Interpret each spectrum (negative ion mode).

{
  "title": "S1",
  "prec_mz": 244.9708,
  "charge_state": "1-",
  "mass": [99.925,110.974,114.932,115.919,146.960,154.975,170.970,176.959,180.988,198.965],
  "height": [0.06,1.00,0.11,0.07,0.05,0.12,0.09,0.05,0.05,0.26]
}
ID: Likely inorganic or metal-containing ion. (p = 0.65) The spectrum may be mixed. Retention 719 s. CE 40.

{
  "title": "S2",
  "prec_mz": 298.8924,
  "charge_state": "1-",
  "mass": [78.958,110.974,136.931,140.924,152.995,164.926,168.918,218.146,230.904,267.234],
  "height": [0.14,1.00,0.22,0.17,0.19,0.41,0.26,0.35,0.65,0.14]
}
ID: Likely inorganic or metal-containing ion. (p = 0.80) The spectrum may be mixed. Retention 718 s. CE 40.

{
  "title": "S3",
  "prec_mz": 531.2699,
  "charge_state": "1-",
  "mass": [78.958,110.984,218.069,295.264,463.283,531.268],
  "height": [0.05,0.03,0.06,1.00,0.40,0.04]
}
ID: Ion C24H45NaO9P-, likely [M-H+HCOONa]- of C23H45O7P; structure open. Likely class: Glycerophospholipids. Another ion of the same compound would help confirm this. (p = 0.88). Retention 720 s. CE 40.

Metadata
Sample origin: Edwardsiella tarda
MS platform: Agilent 6470A
Preparation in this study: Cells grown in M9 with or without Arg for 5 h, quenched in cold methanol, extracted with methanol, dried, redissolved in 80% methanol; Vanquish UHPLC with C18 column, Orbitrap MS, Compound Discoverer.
Medium: M9 minimal medium
Treatment: control (no arginine)
Strain: ATCC 15947
Material: Bacterial cells
Time: 5 h
Project: Impact of Exogenous Arginine Addition on the Bacterial Metabolome
